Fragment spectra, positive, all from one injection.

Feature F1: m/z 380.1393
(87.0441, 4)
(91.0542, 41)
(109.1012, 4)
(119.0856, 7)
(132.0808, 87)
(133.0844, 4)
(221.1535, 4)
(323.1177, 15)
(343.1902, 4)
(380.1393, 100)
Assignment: [M+H]+ of C24H17N3O2; best candidate, uncertain: Benzomalvin B, CN1C(=O)c2ccccc2-n2c(nc3ccccc3c2=O)C1=Cc1ccccc1. Class: Pyrimidodiazepines. RT 311 s.
Fragment ions: 87.0441 = C4H7O2+ | 91.0542 = C7H7+ | 132.0808 = C9H10N+ | 323.1177 = C22H15N2O+ (C2H3NO lost) | 380.1393 = precursor
Chance of each structure for C24H17N3O2 [M+H]+: Benzomalvin B, CN1C(=O)c2ccccc2-n2c(nc3ccccc3c2=O)C1=Cc1ccccc1: 69% | none of these: 31%

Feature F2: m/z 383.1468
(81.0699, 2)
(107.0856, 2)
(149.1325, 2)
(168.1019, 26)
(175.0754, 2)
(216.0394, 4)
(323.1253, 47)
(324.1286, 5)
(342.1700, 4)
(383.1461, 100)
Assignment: Likely formula C20H24O6 ([M+Na]+, ion C20H24NaO6+). RT 301 s.
Fragment ions: 323.1253 = C18H20NaO4+ (C2H4O2 lost) | 383.1461 = precursor

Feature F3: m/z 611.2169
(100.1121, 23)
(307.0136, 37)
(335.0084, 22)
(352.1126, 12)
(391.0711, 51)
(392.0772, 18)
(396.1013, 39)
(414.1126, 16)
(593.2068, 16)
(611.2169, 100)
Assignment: Losses from the precursor: H2O to 593.2068. Low-mass fragments fit 100.1121 C6H14N+. Ranked ion formulas (unconfirmed): C30H35N4O8S+ 0.28. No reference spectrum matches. RT 319 s.

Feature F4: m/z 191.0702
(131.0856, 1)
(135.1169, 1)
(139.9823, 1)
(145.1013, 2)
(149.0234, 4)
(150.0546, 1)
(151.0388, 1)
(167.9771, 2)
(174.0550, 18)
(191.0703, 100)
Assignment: Likely calcium adduct ion: CaC5H15N2O3+. RT 314 s.

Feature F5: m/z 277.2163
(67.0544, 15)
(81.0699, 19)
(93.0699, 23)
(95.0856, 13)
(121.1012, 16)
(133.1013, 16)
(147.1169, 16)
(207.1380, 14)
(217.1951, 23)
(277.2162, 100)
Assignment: Losses from the precursor: C2H4O2 to 217.1951. Low-mass fragments fit 147.1169 C11H15+, 133.1013 C10H13+, 121.1012 C9H13+, 95.0856 C7H11+, 93.0699 C7H9+, 81.0699 C6H9+, 67.0544 C5H7+. No confident formula. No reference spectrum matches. RT 323 s.

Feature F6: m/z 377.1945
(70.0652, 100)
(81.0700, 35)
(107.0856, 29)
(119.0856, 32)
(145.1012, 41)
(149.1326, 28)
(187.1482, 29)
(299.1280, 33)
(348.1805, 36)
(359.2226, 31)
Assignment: Low-mass fragments fit 149.1326 C11H17+, 145.1012 C11H13+, 119.0856 C9H11+, 107.0856 C8H11+, 81.0700 C6H9+, 70.0652 C4H8N+. Commonly read as 70.0652 (proline immonium), though other structures fit. No confident formula. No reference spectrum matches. RT 302 s.

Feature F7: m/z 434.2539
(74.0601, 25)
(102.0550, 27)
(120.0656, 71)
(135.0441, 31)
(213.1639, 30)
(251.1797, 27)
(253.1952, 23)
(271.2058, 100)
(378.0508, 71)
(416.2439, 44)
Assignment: Likely formula C24H35NO6 ([M+H]+, ion C24H36NO6+). RT 316 s.
Fragment ions: 74.0601 = C3H8NO+ | 102.0550 = C4H8NO2+ | 120.0656 = C4H10NO3+ | 135.0441 = C8H7O2+ | 213.1639 = C16H21+ | 251.1797 = C19H23+ (C5H13NO6 lost) | 253.1952 = C19H25+ (C5H11NO6 lost) | 271.2058 = C19H27O+ (C5H9NO5 lost) | 416.2439 = C24H34NO5+ (H2O lost)

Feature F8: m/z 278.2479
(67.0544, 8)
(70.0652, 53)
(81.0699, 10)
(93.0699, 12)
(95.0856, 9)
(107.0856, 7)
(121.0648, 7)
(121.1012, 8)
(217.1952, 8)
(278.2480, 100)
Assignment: Likely formula C18H31NO ([M+H]+, ion C18H32NO+). RT 323 s.
Fragment ions: 67.0544 = C5H7+ | 70.0652 = C4H8N+ | 81.0699 = C6H9+ (C12H23NO lost) | 93.0699 = C7H9+ (C11H23NO lost) | 95.0856 = C7H11+ (C11H21NO lost) | 107.0856 = C8H11+ (C10H21NO lost) | 121.0648 = C8H9O+ (C10H23N lost) | 121.1012 = C9H13+ (C9H19NO lost) | 217.1952 = C16H25+ (C2H7NO lost) | 278.2480 = precursor

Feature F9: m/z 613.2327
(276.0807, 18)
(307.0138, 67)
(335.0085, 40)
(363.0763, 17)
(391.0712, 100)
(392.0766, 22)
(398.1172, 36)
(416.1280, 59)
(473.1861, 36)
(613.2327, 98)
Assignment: No confident formula. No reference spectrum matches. RT 323 s.

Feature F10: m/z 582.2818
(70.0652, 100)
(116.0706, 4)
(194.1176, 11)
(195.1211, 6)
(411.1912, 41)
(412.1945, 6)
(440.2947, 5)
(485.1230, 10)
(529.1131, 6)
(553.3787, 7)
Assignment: Tentative composition C31H40N3O8+. This ion alone may not settle the call. RT 308 s.
Fragment ions: 70.0652 = C4H8N+ | 194.1176 = C11H16NO2+ | 411.1912 = C23H27N2O5+ (C8H13NO3 lost)

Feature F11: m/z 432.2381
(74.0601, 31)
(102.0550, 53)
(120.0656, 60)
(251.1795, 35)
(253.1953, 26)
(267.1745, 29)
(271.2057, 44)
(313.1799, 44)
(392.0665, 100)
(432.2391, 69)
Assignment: Composition C24H34NO6+; not identified further. RT 309 s.
Fragment ions: 74.0601 = C3H8NO+ | 102.0550 = C4H8NO2+ | 120.0656 = C4H10NO3+ | 251.1795 = C19H23+ (C5H11NO6 lost) | 253.1953 = C19H25+ (C5H9NO6 lost) | 267.1745 = C19H23O+ (C5H11NO5 lost) | 271.2057 = C19H27O+ (C5H7NO5 lost) | 313.1799 = C20H25O3+ (C4H9NO3 lost) | 432.2391 = precursor

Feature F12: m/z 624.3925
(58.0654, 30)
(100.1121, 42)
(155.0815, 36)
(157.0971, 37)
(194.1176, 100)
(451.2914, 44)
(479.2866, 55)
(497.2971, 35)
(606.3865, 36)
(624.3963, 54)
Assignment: Low-mass fragments fit 157.0971 C7H13N2O2+, 155.0815 C7H11N2O2+, 100.1121 C6H14N+, 58.0654 C3H8N+. No confident formula. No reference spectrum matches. RT 318 s.

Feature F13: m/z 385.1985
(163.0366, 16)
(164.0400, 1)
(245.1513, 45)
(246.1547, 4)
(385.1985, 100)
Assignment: Likely formula C21H30O5 ([M+Na]+, ion C21H30NaO5+). RT 323 s.
Fragment ions: 163.0366 = C7H8NaO3+ | 245.1513 = C14H22NaO2+ (C7H8O3 lost) | 385.1985 = precursor
Chance of each structure for C21H30O5 [M+Na]+: Talarolutin A, CC1CC(=O)C2=C(O1)OC1(C)CCC3C(C)(C)C(O)CC(=O)C3(C)C1C2: 6% | CC1CC(=O)C2=C(O1)OC1(C)CCC3(O)C(C)(C)CCC(=O)C3(C)C1C2: 4% | none of these: 90%

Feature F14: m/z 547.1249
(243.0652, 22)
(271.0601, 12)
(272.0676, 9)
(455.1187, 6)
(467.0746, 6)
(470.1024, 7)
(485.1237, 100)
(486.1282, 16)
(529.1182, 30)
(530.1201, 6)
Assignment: Likely formula C29H22O11 ([M+H]+, ion C29H23O11+). RT 306 s.
Fragment ions: 243.0652 = C14H11O4+ | 271.0601 = C15H11O5+ | 485.1237 = C28H21O8+ (CH2O3 lost)

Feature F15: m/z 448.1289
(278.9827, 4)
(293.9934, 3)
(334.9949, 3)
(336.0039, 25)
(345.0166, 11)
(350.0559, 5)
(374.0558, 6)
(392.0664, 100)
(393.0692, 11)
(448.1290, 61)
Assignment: Reads as metal adduct ion. RT 321 s.

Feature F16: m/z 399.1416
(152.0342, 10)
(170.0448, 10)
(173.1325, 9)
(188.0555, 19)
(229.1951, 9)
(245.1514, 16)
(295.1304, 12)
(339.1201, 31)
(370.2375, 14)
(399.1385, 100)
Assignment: Losses from the precursor: C2H4O2 to 339.1201. Low-mass fragments fit 173.1325 C13H17+, 170.0448 C7H8NO4+. No confident formula. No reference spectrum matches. RT 307 s.

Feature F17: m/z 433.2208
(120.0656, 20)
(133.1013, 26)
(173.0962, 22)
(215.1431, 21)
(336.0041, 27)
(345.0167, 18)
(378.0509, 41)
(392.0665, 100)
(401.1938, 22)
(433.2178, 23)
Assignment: Tentative composition C22H34NaO7+. This scan alone may not settle the call. RT 322 s.

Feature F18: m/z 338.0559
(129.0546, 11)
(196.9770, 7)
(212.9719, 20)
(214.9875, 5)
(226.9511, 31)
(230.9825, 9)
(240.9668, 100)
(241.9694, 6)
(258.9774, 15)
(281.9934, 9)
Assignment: Reads as inorganic or metal-containing ion. This scan alone may not settle the call. RT 305 s.

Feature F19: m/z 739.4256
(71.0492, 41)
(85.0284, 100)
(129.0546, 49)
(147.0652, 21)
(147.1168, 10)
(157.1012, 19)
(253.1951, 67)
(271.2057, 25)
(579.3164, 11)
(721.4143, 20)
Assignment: [M+H]+ of C39H62O13; a weak lead is CC1OC(OC2C(OC3CCC4(C)C(=CCC5C4CCC4(C)C5CC5OC6(CCC(CO)CO6)C(C)C54)C3)OC(CO)C(O)C2O)C(O)C(O)C1O or something close to it. RT 305 s.
Fragment ions: 71.0492 = C4H7O+ | 85.0284 = C4H5O2+ | 129.0546 = C6H9O3+ | 147.0652 = C6H11O4+ | 147.1168 = C11H15+ | 157.1012 = C12H13+ | 253.1951 = C19H25+ | 271.2057 = C19H27O+ | 579.3164 = C31H47O10+ (C8H16O3 lost) | 721.4143 = C39H61O12+ (H2O lost)

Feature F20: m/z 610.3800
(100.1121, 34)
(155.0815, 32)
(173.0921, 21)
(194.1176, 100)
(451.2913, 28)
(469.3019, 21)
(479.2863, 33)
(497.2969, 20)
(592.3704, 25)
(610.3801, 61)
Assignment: [M+H]+ of C30H51N5O8; probably Destruxin C, CCC(C)C1NC(=O)C2CCCN2C(=O)C(CC(C)CO)OC(=O)CCNC(=O)C(C)N(C)C(=O)C(C(C)C)N(C)C1=O or a near isomer. Class: Peptidomimetics. RT 307 s.
Fragment ions: 100.1121 = C6H14N+ | 155.0815 = C7H11N2O2+ | 173.0921 = C7H13N2O3+ | 194.1176 = C11H16NO2+ | 451.2913 = C23H39N4O5+ (C7H13NO3 lost) | 469.3019 = C23H41N4O6+ (C7H11NO2 lost) | 479.2863 = C24H39N4O6+ (C6H13NO2 lost) | 497.2969 = C24H41N4O7+ (C6H11NO lost) | 592.3704 = C30H50N5O7+ (H2O lost) | 610.3801 = precursor

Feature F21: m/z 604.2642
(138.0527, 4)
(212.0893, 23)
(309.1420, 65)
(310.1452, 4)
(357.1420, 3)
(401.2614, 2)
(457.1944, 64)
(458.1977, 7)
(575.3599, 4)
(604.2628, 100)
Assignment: Likely formula C31H39N3O8 ([M+Na]+, ion C31H39N3NaO8+). RT 313 s.
Fragment ions: 138.0527 = C5H9NNaO2+ | 212.0893 = C8H15NNaO4+ | 309.1420 = C13H22N2NaO5+ | 357.1420 = C17H22N2NaO5+ | 457.1944 = C22H30N2NaO7+ (C9H9NO lost) | 604.2628 = precursor

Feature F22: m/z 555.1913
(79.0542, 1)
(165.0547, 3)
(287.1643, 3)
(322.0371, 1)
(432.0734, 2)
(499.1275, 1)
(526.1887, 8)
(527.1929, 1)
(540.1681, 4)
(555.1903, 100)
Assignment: Losses from the precursor: C4H8 to 499.1275. Low-mass fragments fit 79.0542 C6H7+. Ranked ion formulas (unconfirmed): C35H27N2O5+ 0.27. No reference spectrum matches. RT 320 s.

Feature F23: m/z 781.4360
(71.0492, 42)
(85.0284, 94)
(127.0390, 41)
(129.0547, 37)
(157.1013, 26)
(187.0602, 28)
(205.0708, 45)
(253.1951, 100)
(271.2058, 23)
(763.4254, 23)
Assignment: Likely formula C41H64O14 ([M+H]+, ion C41H65O14+). Class: Steroids and steroid derivatives. RT 311 s.
Fragment ions: 71.0492 = C4H7O+ | 85.0284 = C4H5O2+ | 127.0390 = C6H7O3+ | 129.0547 = C6H9O3+ | 157.1013 = C12H13+ | 187.0602 = C8H11O5+ | 205.0708 = C8H13O6+ | 253.1951 = C19H25+ | 271.2058 = C19H27O+ | 763.4254 = C41H63O13+ (H2O lost)

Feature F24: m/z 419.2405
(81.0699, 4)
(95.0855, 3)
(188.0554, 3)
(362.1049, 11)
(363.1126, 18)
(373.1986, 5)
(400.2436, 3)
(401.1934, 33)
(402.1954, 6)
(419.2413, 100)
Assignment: Likely formula C22H36O6 ([M+Na]+, ion C22H36NaO6+). RT 304 s.

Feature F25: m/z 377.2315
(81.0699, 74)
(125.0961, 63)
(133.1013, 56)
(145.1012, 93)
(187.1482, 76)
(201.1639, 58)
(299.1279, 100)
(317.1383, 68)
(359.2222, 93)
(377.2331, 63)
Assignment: Likely formula C22H32O5 ([M+H]+, ion C22H33O5+). RT 299 s.
Fragment ions: 81.0699 = C6H9+ | 125.0961 = C8H13O+ | 133.1013 = C10H13+ | 145.1012 = C11H13+ | 187.1482 = C14H19+ (C8H14O5 lost) | 201.1639 = C15H21+ (C7H12O5 lost) | 359.2222 = C22H31O4+ (H2O lost) | 377.2331 = precursor

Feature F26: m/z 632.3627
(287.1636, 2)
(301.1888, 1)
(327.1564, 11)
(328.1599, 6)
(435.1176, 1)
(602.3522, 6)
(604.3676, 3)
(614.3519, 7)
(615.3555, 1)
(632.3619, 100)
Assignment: Likely formula C30H51N5O8 ([M+Na]+, ion C30H51N5NaO8+). This scan alone may not settle the call. RT 319 s.
Fragment ions: 287.1636 = C18H23O3+ | 301.1888 = C16H26N2NaO2+ | 328.1599 = C11H23N5NaO5+ | 602.3522 = C29H49N5NaO7+ (CH2O lost) | 604.3676 = C29H51N5NaO7+ (CO lost) | 614.3519 = C30H49N5NaO7+ (H2O lost) | 632.3619 = precursor

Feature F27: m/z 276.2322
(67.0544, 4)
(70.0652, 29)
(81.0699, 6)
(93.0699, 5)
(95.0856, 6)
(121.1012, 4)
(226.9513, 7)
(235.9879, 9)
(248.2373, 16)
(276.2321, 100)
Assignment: Tentative composition C18H30NO+. RT 312 s.
Fragment ions: 67.0544 = C5H7+ | 70.0652 = C4H8N+ | 81.0699 = C6H9+ (C12H21NO lost) | 93.0699 = C7H9+ (C11H21NO lost) | 95.0856 = C7H11+ (C11H19NO lost) | 121.1012 = C9H13+ (C9H17NO lost) | 248.2373 = C17H30N+ (CO lost) | 276.2321 = precursor

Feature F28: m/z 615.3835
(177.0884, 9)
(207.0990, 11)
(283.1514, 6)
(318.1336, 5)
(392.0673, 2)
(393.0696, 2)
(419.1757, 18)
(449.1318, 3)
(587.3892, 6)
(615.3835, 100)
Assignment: Likely formula C30H52N6O6 ([M+Na]+, ion C30H52N6NaO6+). This ion alone may not settle the call. RT 301 s.
Fragment ions: 587.3892 = C29H52N6NaO5+ (CO lost) | 615.3835 = precursor

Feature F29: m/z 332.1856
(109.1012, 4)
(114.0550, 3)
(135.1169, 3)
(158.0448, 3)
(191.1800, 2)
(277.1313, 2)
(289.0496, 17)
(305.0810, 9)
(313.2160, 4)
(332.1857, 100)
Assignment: Tentative composition C19H26NO4+. RT 313 s.

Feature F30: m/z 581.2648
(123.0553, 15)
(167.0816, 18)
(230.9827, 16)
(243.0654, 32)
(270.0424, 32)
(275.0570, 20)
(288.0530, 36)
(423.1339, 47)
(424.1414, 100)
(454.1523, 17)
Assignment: Low-mass fragments fit 167.0816 C8H11N2O2+, 123.0553 C6H7N2O+. Ranked ion formulas (unconfirmed): C27H43N4O6P2+ 0.32. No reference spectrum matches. RT 300 s.

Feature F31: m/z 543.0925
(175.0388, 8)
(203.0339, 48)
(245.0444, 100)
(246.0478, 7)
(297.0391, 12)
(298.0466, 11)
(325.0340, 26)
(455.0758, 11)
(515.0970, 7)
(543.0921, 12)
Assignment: Likely formula C29H18O11 ([M+H]+, ion C29H19O11+). RT 305 s.
Fragment ions: 175.0388 = C10H7O3+ | 203.0339 = C11H7O4+ | 245.0444 = C13H9O5+ | 297.0391 = C16H9O6+ | 298.0466 = C16H10O6+• | 325.0340 = C17H9O7+ | 455.0758 = C26H15O8+ (C3H4O3 lost) | 515.0970 = C28H19O10+ (CO lost) | 543.0921 = precursor

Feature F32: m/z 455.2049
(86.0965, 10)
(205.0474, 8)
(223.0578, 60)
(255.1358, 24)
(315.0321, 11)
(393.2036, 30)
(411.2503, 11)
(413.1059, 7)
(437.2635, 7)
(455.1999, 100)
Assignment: Low-mass fragments fit 86.0965 C5H12N+. Commonly read as 86.0965 (leucine or isoleucine immonium), though other structures fit. No confident formula. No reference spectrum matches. RT 322 s.

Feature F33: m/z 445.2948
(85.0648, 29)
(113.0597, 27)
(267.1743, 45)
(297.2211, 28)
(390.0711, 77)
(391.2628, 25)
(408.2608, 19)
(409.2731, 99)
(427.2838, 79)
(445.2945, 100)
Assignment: Likely formula C27H40O5 ([M+H]+, ion C27H41O5+). RT 316 s.
Fragment ions: 85.0648 = C5H9O+ | 113.0597 = C6H9O2+ | 267.1743 = C19H23O+ (C8H18O4 lost) | 297.2211 = C21H29O+ (C6H12O4 lost) | 391.2628 = C27H35O2+ (3 H2O lost) | 409.2731 = C27H37O3+ (2 H2O lost) | 427.2838 = C27H39O4+ (H2O lost) | 445.2945 = precursor

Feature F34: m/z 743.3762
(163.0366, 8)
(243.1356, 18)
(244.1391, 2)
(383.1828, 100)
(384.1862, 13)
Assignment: Tentative composition C42H56NaO10+. RT 319 s.
Fragment ions: 163.0366 = C7H8NaO3+ | 243.1356 = C14H20NaO2+ | 383.1828 = C21H28NaO5+

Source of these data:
Instrument: Q Exactive
Run type: pooled QC
Method: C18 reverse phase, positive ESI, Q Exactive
Data set: Chemical and Genetic Fungal Diversity
